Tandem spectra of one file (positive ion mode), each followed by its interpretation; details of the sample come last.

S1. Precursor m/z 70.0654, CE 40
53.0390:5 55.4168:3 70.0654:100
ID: Ion formula probably C4H8N+. This ion alone may not settle the call. It comes off at 16.6 min.
Assigned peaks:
  53.0390 C4H5+ loss of NH3
  70.0654 precursor

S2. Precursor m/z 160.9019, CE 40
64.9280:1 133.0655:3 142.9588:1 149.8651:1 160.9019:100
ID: Reads as inorganic or metal-containing ion. It comes off at 16.6 min.

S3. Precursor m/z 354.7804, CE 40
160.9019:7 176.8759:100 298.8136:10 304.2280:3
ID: Reads as inorganic or metal-containing ion. It comes off at 16.6 min.

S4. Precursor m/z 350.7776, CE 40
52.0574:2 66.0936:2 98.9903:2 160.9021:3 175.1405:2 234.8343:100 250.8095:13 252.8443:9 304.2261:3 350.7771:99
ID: Reads as inorganic or metal-containing ion. It comes off at 16.6 min.

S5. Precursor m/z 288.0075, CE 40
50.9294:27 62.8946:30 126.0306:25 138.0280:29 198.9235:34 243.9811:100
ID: Reads as inorganic or metal-containing ion. It comes off at 16.6 min.

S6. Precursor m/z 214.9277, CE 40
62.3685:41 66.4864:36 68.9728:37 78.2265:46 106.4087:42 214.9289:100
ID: Composition CH6KO6P2+; not identified further. This ion alone may not settle the call. It comes off at 16.6 min.

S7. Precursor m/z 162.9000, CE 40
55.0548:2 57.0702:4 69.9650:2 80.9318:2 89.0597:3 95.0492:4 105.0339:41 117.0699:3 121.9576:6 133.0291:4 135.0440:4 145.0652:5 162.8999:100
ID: Unknown. It comes off at 16.6 min.

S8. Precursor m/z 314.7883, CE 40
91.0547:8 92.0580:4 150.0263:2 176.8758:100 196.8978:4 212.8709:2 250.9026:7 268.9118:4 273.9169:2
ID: Reads as inorganic or metal-containing ion. It comes off at 16.6 min.

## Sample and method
Acquired on: Thermo Q Exactive HF-X Orbitrap
Run type: pooled QC
Method: positive ion data-dependent MS/MS
Run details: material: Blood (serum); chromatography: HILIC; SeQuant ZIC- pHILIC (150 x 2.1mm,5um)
Study: Aromatic Microbial Metabolite Hippuric Acid Potentiates Pro-Inflammatory Responses in Macrophages through TLR-MyD88 Signaling and Lipid Remodeling - Non-targeted metabolomics of C57BL/6 mice infected with Escherichia coli
